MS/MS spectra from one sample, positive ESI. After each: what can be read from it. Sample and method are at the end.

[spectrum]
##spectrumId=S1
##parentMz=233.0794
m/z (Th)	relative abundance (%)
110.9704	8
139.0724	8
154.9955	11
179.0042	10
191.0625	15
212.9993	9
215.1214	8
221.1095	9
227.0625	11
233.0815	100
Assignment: Formula: undetermined. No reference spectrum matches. tR 4.9 min.

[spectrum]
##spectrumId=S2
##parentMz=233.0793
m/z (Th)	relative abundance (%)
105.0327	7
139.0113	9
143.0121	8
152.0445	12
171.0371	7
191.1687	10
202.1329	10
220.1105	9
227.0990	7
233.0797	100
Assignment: Ion formula probably C11H14NaO4+. A better scan would help confirm this. tR 4.9 min.

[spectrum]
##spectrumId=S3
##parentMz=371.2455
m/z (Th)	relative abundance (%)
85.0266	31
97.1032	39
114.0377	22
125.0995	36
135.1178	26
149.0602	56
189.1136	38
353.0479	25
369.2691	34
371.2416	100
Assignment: Low-mass fragments fit 135.1178 C10H15+. Formula: undetermined. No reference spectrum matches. tR 4.9 min.

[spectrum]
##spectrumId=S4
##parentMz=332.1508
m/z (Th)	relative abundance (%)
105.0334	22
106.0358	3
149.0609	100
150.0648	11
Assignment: [M+NH4]+ of C18H18O5: Diethylene glycol dibenzoate, O=C(OCCOCCOC(=O)c1ccccc1)c1ccccc1. Class: Benzene and substituted derivatives. A better scan would help confirm this. tR 4.9 min.
Ranked candidates for C18H18O5 [M+NH4]+: Diethylene glycol dibenzoate, O=C(OCCOCCOC(=O)c1ccccc1)c1ccccc1, p=91%; not listed, p=9%

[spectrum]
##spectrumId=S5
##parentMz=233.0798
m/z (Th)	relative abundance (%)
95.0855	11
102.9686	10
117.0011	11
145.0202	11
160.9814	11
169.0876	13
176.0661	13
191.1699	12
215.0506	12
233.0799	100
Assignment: Ion formula probably C11H14NaO4+. A better scan would help confirm this. tR 4.9 min.

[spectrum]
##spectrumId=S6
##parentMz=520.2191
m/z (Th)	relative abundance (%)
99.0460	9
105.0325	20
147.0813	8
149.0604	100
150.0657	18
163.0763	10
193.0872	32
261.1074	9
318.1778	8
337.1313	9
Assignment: Likely formula C26H30O10 ([M+NH4]+, ion C26H34NO10+). Class: Benzene and substituted derivatives. A better scan would help confirm this. tR 4.9 min.
Ranked candidates for C26H30O10 [M+NH4]+: O=C(CCC(=O)OCCOCCOC(=O)c1ccccc1)OCCOCCOC(=O)c1ccccc1 (in silico), p=21%; not listed, p=79%

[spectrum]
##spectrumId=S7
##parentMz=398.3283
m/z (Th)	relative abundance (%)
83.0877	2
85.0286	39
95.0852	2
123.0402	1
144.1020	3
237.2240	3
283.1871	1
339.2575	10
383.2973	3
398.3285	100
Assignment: Composition C23H44NO4+; not identified further. A better scan would help confirm this. tR 5.0 min.

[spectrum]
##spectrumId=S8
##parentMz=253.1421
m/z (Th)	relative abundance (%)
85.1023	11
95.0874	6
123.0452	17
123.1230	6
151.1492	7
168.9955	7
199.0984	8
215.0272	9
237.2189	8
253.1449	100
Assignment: Low-mass fragments fit 151.1492 C11H19+. Formula: undetermined. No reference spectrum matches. tR 5.0 min.

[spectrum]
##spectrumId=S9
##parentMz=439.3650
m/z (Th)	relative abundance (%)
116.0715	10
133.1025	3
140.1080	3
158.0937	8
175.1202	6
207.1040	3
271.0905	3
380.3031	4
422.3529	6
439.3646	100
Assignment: Ion formula probably C24H47N4O3+. A better scan would help confirm this. tR 5.0 min.

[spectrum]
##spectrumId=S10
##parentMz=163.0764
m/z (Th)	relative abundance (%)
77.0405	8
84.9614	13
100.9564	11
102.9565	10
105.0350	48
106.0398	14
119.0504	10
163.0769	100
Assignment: Composition C10H11O2+; not identified further. A better scan would help confirm this. tR 5.1 min.

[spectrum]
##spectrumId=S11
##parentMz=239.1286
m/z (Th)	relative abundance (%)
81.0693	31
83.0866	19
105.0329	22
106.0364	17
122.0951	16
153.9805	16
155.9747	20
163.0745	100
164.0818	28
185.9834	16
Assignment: Composition C13H19O4+; not identified further. A better scan would help confirm this. tR 5.1 min.

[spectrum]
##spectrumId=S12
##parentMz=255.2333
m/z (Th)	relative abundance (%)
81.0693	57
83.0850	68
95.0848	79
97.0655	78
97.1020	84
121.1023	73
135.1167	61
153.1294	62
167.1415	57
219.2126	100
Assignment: Precursor loses 2 H2O to 219.2126. Composition C16H31O2+; not identified further. tR 5.1 min.

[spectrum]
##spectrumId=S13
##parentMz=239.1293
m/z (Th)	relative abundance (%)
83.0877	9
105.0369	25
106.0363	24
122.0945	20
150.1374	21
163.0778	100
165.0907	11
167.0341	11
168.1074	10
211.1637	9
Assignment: Composition C13H19O4+; not identified further. A better scan would help confirm this. Much of the strong signal is not assigned to this ion. tR 5.1 min.

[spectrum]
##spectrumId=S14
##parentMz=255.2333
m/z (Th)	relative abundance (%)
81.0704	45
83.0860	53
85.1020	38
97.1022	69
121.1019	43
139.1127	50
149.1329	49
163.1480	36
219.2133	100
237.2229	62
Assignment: Precursor loses H2O to 237.2229. Peaks explained: 237.2229 C16H29O+, 97.1022 C7H13+. Composition C16H31O2+; not identified further. tR 5.2 min.

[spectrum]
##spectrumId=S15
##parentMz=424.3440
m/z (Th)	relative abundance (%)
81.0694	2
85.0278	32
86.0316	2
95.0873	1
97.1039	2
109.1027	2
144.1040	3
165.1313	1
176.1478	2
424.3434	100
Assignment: Composition C25H46NO4+; not identified further. A better scan would help confirm this. tR 5.2 min.

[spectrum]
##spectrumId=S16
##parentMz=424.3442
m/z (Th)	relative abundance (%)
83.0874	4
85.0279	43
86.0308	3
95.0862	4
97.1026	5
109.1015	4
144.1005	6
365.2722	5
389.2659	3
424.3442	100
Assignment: Composition C25H46NO4+; not identified further. A better scan would help confirm this. tR 5.2 min.

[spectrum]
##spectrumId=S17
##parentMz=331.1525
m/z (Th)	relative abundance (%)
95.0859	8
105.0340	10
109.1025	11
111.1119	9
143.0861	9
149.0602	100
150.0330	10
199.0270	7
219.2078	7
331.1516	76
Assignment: Ion formula probably C17H24NaO5+. A better scan would help confirm this. tR 5.2 min.

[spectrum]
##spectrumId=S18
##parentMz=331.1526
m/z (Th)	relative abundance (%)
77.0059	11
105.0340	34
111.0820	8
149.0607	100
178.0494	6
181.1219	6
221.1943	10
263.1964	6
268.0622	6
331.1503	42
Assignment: Ion formula probably C17H24NaO5+. A better scan would help confirm this. tR 5.2 min.

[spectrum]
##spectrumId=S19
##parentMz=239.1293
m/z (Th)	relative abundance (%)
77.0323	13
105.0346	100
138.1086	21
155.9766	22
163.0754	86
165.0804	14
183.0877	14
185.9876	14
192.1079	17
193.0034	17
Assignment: Likely formula C13H18O4 ([M+H]+, ion C13H19O4+). Class: Benzene and substituted derivatives. A better scan would help confirm this. tR 5.2 min.
Ranked candidates for C13H18O4 [M+H]+: 1-(2-hydroxypropoxy)propan-2-yl benzoate, CC(O)COCC(C)OC(=O)c1ccccc1, p=30%; 3-(3-hydroxypropoxy)propyl benzoate, O=C(OCCCOCCCO)c1ccccc1, p=11%; 2-(2-hydroxypropoxy)propyl benzoate, CC(O)COC(C)COC(=O)c1ccccc1, p=5%; 1-(1-hydroxypropan-2-yloxy)propan-2-yl benzoate, CC(CO)OCC(C)OC(=O)c1ccccc1, p=5%; 2-(1-hydroxypropan-2-yloxy)propyl benzoate, CC(CO)OC(C)COC(=O)c1ccccc1, p=3%; not listed, p=46%

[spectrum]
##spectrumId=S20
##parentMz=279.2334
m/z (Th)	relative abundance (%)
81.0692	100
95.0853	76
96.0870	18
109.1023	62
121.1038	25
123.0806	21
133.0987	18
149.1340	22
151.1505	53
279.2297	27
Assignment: Assigned ions: 109.1023 C8H13+, 95.0853 C7H11+. Composition C18H31O2+; not identified further. tR 5.3 min.

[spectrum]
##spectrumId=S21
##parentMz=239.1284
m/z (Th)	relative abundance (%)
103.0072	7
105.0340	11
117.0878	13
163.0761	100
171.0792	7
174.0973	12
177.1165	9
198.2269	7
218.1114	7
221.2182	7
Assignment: Main product ions: 163.0761 C10H11O2+, 105.0340 C7H5O+. Ion formula probably C13H19O4+. tR 5.3 min.

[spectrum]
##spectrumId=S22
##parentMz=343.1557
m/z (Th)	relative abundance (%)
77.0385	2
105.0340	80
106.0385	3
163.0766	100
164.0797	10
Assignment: Fragments: 163.0766 C10H11O2+, 105.0340 C7H5O+. [M+H]+ of C20H22O5; probably Di(propylene glycol) dibenzoate, CC(COCC(C)OC(=O)c1ccccc1)OC(=O)c1ccccc1 or a near isomer. Class: Benzene and substituted derivatives. tR 5.3 min.
Ranked candidates for C20H22O5 [M+H]+: Di(propylene glycol) dibenzoate, CC(COCC(C)OC(=O)c1ccccc1)OC(=O)c1ccccc1, p=31%; 2-(2-benzoyloxypropoxy)propyl benzoate, CC(COC(=O)c1ccccc1)OCC(C)OC(=O)c1ccccc1, p=11%; 3-(3-benzoyloxypropoxy)propyl benzoate, O=C(OCCCOCCCOC(=O)c1ccccc1)c1ccccc1, p=10%; 2-(1-benzoyloxypropan-2-yloxy)propyl benzoate, CC(COC(=O)c1ccccc1)OC(C)COC(=O)c1ccccc1, p=9%; not listed, p=39%

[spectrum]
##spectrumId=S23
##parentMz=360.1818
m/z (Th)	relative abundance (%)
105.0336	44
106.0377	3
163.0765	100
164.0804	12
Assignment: Main product ions: 163.0765 C10H11O2+, 105.0336 C7H5O+. [M+NH4]+ of C20H22O5; probably Di(propylene glycol) dibenzoate, CC(COCC(C)OC(=O)c1ccccc1)OC(=O)c1ccccc1 or a near isomer. Class: Benzene and substituted derivatives. tR 5.3 min.
Ranked candidates for C20H22O5 [M+NH4]+: Di(propylene glycol) dibenzoate, CC(COCC(C)OC(=O)c1ccccc1)OC(=O)c1ccccc1, p=31%; 2-(2-benzoyloxypropoxy)propyl benzoate, CC(COC(=O)c1ccccc1)OCC(C)OC(=O)c1ccccc1, p=14%; 2-(1-benzoyloxypropan-2-yloxy)propyl benzoate, CC(COC(=O)c1ccccc1)OC(C)COC(=O)c1ccccc1, p=6%; 3-(3-benzoyloxypropoxy)propyl benzoate, O=C(OCCCOCCCOC(=O)c1ccccc1)c1ccccc1, p=4%; not listed, p=45%

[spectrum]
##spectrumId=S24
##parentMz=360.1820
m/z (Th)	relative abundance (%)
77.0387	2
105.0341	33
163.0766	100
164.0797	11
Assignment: Main product ions: 163.0766 C10H11O2+, 105.0341 C7H5O+. [M+NH4]+ of C20H22O5; probably Di(propylene glycol) dibenzoate, CC(COCC(C)OC(=O)c1ccccc1)OC(=O)c1ccccc1 or a near isomer. Class: Benzene and substituted derivatives. tR 5.3 min.
Ranked candidates for C20H22O5 [M+NH4]+: Di(propylene glycol) dibenzoate, CC(COCC(C)OC(=O)c1ccccc1)OC(=O)c1ccccc1, p=31%; 2-(2-benzoyloxypropoxy)propyl benzoate, CC(COC(=O)c1ccccc1)OCC(C)OC(=O)c1ccccc1, p=14%; 2-(1-benzoyloxypropan-2-yloxy)propyl benzoate, CC(COC(=O)c1ccccc1)OC(C)COC(=O)c1ccccc1, p=6%; 3-(3-benzoyloxypropoxy)propyl benzoate, O=C(OCCCOCCCOC(=O)c1ccccc1)c1ccccc1, p=4%; not listed, p=45%

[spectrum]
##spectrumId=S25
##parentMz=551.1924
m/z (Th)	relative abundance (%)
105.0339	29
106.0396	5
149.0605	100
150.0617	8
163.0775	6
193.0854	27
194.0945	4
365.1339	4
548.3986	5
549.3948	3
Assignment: Likely formula C30H30O10 ([M+H]+, ion C30H31O10+). A better scan would help confirm this. tR 5.4 min.
Ranked candidates for C30H30O10 [M+H]+: O=C(OCCOCCOC(=O)c1ccccc1C(=O)OCCOCCOC(=O)c1ccccc1)c1ccccc1 (in silico), p=14%; not listed, p=86%

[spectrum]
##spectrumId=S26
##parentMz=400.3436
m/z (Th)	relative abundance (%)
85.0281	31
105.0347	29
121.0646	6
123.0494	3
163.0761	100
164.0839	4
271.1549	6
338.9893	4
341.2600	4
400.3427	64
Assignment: Composition C23H46NO4+; not identified further. Class: Fatty Acyls. A better scan would help confirm this. tR 5.4 min.

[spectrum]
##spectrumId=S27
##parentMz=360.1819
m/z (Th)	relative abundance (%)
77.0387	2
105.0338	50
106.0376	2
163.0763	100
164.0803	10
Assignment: Main product ions: 163.0763 C10H11O2+, 105.0338 C7H5O+. [M+NH4]+ of C20H22O5; probably Di(propylene glycol) dibenzoate, CC(COCC(C)OC(=O)c1ccccc1)OC(=O)c1ccccc1 or a near isomer. Class: Benzene and substituted derivatives. tR 5.5 min.
Ranked candidates for C20H22O5 [M+NH4]+: Di(propylene glycol) dibenzoate, CC(COCC(C)OC(=O)c1ccccc1)OC(=O)c1ccccc1, p=31%; 2-(2-benzoyloxypropoxy)propyl benzoate, CC(COC(=O)c1ccccc1)OCC(C)OC(=O)c1ccccc1, p=14%; 2-(1-benzoyloxypropan-2-yloxy)propyl benzoate, CC(COC(=O)c1ccccc1)OC(C)COC(=O)c1ccccc1, p=6%; 3-(3-benzoyloxypropoxy)propyl benzoate, O=C(OCCCOCCCOC(=O)c1ccccc1)c1ccccc1, p=4%; not listed, p=45%

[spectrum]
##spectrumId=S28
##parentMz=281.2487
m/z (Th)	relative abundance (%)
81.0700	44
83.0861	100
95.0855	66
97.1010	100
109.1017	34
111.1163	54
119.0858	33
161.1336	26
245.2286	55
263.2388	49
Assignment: Precursor loses H2O to 263.2388. Fragments: 97.1010 C7H13+, 83.0861 C6H11+. Likely formula C18H32O2 ([M+H]+, ion C18H33O2+). Class: Fatty Acyls. tR 5.5 min.

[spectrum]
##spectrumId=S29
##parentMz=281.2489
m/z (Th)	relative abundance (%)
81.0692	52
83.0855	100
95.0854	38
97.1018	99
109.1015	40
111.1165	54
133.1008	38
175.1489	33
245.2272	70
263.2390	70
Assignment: Precursor loses H2O to 263.2390, 2 H2O to 245.2272. Main product ions: 245.2272 C18H29+, 111.1165 C8H15+, 97.1018 C7H13+, 83.0855 C6H11+. Likely formula C18H32O2 ([M+H]+, ion C18H33O2+). Class: Fatty Acyls. tR 5.5 min.

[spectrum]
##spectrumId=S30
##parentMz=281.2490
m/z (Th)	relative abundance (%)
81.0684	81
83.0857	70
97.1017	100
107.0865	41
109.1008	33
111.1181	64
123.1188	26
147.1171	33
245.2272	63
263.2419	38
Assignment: Precursor loses 2 H2O to 245.2272. Peaks explained: 245.2272 C18H29+, 147.1171 C11H15+, 111.1181 C8H15+, 107.0865 C8H11+, 97.1017 C7H13+, 83.0857 C6H11+. Composition C18H33O2+; not identified further. Class: Fatty Acyls. tR 5.5 min.

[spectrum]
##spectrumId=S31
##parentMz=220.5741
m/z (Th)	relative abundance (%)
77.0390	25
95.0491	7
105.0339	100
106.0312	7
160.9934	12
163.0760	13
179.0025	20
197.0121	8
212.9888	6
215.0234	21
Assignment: Formula: undetermined. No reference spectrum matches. tR 5.5 min.

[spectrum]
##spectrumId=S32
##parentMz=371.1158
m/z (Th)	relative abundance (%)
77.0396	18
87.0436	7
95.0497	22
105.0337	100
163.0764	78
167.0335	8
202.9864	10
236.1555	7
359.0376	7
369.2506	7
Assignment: Ion formula probably C20H19O7+. A better scan would help confirm this. tR 5.6 min.

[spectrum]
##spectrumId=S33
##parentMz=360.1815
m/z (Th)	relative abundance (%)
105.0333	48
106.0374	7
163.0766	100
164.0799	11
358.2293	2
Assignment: [M+NH4]+ of C20H22O5; probably Di(propylene glycol) dibenzoate, CC(COCC(C)OC(=O)c1ccccc1)OC(=O)c1ccccc1 or a near isomer. tR 5.6 min.
Ranked candidates for C20H22O5 [M+NH4]+: Di(propylene glycol) dibenzoate, CC(COCC(C)OC(=O)c1ccccc1)OC(=O)c1ccccc1, p=31%; 2-(2-benzoyloxypropoxy)propyl benzoate, CC(COC(=O)c1ccccc1)OCC(C)OC(=O)c1ccccc1, p=14%; 2-(1-benzoyloxypropan-2-yloxy)propyl benzoate, CC(COC(=O)c1ccccc1)OC(C)COC(=O)c1ccccc1, p=6%; 3-(3-benzoyloxypropoxy)propyl benzoate, O=C(OCCCOCCCOC(=O)c1ccccc1)c1ccccc1, p=4%; not listed, p=45%

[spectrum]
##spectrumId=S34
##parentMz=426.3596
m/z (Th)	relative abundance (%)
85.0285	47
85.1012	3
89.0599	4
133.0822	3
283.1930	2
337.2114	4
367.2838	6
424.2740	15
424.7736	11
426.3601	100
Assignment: Composition C25H48NO4+; not identified further. A better scan would help confirm this. tR 5.6 min.

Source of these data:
Sample origin: Homo sapiens
Acquired on: maXis
Run details: clinical group: rotavirus vaccine responder; treatment: antibiotic use: <1 month; material: stool; cesarean delivery: No; extract: 90% ethanol
Data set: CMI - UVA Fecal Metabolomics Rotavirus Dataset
